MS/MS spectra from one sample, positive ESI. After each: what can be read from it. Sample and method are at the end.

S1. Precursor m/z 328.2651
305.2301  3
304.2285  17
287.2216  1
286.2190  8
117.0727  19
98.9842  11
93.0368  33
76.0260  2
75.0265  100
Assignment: Candidate ion formulas, none certain: C19H38NOS+, score 0.32. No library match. RT = 14.0 min

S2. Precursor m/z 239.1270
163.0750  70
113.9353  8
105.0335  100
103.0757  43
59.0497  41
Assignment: Likely formula C13H18O4 ([M+H]+, ion C13H19O4+). Class: Benzene and substituted derivatives. Confidence 0.89. RT = 14.0 min.
Possible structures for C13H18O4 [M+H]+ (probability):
  2-(2-hydroxypropoxy)propyl benzoate, CC(O)COC(C)COC(=O)c1ccccc1: 0.14
  2-(1-hydroxypropan-2-yloxy)propyl benzoate, CC(CO)OC(C)COC(=O)c1ccccc1: 0.04
  3-(1-hydroxypropoxy)propyl benzoate, CCC(O)OCCCOC(=O)c1ccccc1: 0.03
  not listed: 0.79
Annotated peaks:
  163.0750 C10H11O2+ (loss of C3H8O2)
  105.0335 C7H5O+
  103.0757 C5H11O2+
  59.0497 C3H7O+

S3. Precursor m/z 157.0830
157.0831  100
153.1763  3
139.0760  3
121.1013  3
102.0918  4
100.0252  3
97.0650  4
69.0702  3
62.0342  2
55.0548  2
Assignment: Composition C6H14NaO3+; not identified further. This ion alone may not settle the call. RT = 14.1 min

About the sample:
The study covers: Bacteria, Fungi
Instrument: Q Exactive Plus
Run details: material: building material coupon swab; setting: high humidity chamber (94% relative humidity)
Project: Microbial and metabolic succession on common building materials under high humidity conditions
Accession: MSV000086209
